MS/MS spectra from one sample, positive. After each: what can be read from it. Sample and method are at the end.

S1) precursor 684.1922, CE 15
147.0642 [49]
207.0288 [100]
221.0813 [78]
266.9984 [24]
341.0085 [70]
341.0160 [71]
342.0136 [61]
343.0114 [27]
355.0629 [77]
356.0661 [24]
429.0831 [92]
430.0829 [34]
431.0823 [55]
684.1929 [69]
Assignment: Reads as siloxane background ion. This scan alone may not settle the call. Retention time: 5.9 min.

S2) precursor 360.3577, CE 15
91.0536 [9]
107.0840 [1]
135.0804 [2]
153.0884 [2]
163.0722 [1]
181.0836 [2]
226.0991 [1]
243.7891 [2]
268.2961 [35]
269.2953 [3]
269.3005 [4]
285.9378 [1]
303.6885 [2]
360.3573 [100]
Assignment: Formula candidates: C25H46N+, score 0.13. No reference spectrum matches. Retention time: 6.1 min.

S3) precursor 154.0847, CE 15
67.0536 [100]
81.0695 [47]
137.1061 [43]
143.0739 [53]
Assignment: Best ion formula, uncertain: C8H12NO2+. Retention time: 6.0 min.
Assigned peaks: m/z 67.0536 C5H7+ loss of C3H5NO2; m/z 81.0695 C6H9+ loss of C2H3NO2

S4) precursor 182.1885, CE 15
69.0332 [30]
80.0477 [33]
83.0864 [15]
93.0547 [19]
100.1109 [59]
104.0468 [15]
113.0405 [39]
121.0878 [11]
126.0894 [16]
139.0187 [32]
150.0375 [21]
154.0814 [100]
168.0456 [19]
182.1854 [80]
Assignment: By mass alone: 100.1109 C6H14N+. Formula: undetermined. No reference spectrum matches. The spectrum may be mixed. Retention time: 6.0 min.

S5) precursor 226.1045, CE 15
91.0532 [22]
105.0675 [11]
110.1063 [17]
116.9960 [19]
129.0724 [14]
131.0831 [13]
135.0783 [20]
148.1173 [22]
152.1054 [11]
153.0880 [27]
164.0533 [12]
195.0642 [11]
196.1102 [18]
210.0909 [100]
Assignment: Mass differences fit C2H2O3 to 152.1054. Formula: undetermined. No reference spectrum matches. Retention time: 6.0 min.

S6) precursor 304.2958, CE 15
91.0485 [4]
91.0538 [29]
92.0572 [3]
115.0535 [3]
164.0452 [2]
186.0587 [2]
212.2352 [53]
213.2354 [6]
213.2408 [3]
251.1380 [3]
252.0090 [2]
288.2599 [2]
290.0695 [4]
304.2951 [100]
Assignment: Formula candidates: C16H38N3O2+, score 0.26; C21H38N+, score 0.10. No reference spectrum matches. Retention time: 6.0 min.

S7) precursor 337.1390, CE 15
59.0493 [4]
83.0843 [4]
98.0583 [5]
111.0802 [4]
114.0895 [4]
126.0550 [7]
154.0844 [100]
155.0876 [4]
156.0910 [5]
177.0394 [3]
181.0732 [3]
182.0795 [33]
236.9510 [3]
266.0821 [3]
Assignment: Formula candidates: C16H21N2O6+, score 0.34. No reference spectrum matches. Retention time: 6.1 min.

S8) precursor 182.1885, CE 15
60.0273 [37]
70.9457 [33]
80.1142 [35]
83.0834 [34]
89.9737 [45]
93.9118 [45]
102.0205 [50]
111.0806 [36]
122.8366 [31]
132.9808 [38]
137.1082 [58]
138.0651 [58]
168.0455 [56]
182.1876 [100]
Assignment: By mass alone: 83.0834 C6H11+. Formula: undetermined. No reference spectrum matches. The spectrum may be mixed. Retention time: 6.0 min.

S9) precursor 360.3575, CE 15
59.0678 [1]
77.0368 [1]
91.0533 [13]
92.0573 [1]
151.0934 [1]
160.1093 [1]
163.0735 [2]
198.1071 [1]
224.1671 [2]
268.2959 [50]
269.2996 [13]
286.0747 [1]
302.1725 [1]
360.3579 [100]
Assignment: Formula candidates: C25H46N+, score 0.24. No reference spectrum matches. Retention time: 5.9 min.

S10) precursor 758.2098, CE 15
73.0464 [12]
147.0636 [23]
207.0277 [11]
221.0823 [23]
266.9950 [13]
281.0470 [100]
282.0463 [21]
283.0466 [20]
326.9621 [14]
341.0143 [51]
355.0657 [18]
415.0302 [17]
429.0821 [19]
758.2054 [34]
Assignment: Reads as siloxane background ion. Retention time: 6.1 min.

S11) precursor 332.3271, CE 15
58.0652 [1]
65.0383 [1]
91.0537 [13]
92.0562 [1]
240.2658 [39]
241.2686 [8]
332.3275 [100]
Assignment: Formula candidates: C23H42N+, score 0.15. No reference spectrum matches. Retention time: 6.0 min.

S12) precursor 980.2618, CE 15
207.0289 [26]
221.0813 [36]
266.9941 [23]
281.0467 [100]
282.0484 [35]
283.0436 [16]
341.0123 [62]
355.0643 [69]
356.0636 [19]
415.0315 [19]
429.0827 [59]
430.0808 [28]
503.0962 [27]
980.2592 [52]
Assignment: Reads as siloxane background ion. Retention time: 5.9 min.

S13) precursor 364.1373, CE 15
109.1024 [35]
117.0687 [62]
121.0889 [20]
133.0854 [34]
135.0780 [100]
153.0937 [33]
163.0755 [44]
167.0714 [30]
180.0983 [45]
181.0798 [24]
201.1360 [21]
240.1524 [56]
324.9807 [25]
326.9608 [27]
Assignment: By mass alone: 109.1024 C8H13+. Formula: undetermined. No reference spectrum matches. Retention time: 5.9 min.

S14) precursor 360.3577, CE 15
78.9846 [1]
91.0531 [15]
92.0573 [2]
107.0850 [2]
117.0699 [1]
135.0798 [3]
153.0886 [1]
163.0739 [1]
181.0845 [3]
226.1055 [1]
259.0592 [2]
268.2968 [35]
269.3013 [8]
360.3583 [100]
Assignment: Formula candidates: C25H46N+, score 0.17. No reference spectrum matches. Retention time: 6.1 min.

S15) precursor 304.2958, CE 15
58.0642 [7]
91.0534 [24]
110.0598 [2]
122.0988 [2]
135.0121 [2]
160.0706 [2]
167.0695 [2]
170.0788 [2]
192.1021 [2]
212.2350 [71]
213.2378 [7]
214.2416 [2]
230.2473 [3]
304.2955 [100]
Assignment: By mass alone: 58.0642 C3H8N+. Formula candidates: C16H38N3O2+, score 0.32; C21H38N+, score 0.19. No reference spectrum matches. Retention time: 6.0 min.

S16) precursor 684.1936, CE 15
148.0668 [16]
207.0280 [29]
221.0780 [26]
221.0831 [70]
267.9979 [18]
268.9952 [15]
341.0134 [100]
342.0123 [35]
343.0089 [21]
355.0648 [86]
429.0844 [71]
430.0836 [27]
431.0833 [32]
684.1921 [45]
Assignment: Reads as siloxane background ion. This scan alone may not settle the call. Retention time: 6.1 min.

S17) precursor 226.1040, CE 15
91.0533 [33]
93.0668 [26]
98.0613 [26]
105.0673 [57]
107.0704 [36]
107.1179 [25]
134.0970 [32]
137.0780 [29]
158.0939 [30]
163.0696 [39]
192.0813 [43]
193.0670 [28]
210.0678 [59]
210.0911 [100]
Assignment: By mass alone: 98.0613 C5H8NO+. Formula: undetermined. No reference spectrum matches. Retention time: 5.9 min.

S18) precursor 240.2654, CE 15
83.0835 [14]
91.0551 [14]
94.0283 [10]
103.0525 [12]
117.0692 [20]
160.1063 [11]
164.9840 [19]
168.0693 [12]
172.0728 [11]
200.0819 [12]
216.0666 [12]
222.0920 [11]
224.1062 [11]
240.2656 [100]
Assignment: By mass alone: 83.0835 C6H11+. Formula: undetermined. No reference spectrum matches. Retention time: 5.8 min.

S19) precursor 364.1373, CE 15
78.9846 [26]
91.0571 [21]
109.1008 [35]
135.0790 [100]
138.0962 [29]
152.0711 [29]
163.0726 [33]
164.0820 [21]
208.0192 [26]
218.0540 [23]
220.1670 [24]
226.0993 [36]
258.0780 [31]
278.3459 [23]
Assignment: Formula: undetermined. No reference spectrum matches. Retention time: 5.9 min.

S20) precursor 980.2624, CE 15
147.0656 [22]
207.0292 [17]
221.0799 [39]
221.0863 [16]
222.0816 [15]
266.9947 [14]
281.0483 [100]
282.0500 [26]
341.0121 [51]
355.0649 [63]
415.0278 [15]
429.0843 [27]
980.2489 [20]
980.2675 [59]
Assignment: Reads as siloxane background ion. This scan alone may not settle the call. Retention time: 6.0 min.

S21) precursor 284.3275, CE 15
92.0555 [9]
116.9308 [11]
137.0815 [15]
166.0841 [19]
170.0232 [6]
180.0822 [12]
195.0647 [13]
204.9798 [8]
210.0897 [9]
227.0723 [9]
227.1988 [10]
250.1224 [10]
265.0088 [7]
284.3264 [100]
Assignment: Formula: undetermined. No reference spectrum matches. Retention time: 5.9 min.

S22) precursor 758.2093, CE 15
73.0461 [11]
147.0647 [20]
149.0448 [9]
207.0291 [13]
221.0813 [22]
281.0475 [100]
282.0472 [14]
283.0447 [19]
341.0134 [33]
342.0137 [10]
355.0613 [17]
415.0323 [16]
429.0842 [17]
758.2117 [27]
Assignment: Reads as siloxane background ion. Retention time: 5.9 min.

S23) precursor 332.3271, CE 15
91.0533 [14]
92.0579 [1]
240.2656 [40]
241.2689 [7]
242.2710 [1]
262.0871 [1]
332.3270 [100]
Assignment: Formula candidates: C23H42N+, score 0.19. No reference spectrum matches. Retention time: 6.0 min.

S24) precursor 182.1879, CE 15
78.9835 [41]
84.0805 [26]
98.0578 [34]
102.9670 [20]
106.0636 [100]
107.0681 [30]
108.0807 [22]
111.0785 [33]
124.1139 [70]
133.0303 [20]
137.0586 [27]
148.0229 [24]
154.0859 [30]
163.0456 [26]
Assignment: By mass alone: 84.0805 C5H10N+. Often a marker: 84.0805 (lysine or pipecolate immonium); isomers are possible. Formula: undetermined. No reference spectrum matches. The spectrum may be mixed. Retention time: 5.8 min.

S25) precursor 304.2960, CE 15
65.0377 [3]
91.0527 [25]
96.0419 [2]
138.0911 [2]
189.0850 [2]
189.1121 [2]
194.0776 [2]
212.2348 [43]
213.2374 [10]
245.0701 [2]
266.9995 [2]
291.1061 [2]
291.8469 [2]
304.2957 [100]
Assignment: Formula candidates: C21H38N+, score 0.25. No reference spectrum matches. Retention time: 5.8 min.

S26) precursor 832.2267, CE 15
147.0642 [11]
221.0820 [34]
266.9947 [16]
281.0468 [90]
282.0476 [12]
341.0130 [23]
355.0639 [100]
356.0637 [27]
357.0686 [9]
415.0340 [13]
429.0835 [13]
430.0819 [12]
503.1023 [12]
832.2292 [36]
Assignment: Reads as siloxane background ion. Retention time: 5.9 min.

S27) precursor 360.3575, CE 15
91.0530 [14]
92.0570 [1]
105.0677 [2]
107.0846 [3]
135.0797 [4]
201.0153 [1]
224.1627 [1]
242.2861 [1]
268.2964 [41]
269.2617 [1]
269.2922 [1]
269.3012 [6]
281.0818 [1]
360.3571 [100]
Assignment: Formula candidates: C25H46N+, score 0.25. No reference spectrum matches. Retention time: 5.9 min.

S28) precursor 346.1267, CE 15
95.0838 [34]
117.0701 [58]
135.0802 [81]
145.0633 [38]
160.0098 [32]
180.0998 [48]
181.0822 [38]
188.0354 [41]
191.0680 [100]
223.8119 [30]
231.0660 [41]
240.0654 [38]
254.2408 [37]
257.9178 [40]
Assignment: Formula: undetermined. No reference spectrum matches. Retention time: 5.9 min.

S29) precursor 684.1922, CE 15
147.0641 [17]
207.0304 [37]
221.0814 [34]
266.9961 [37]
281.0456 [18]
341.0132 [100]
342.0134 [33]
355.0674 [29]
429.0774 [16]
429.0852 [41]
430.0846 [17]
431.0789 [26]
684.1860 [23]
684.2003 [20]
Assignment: Reads as siloxane background ion. Retention time: 5.9 min.

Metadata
MS platform: Waters SYNAPT G2-S
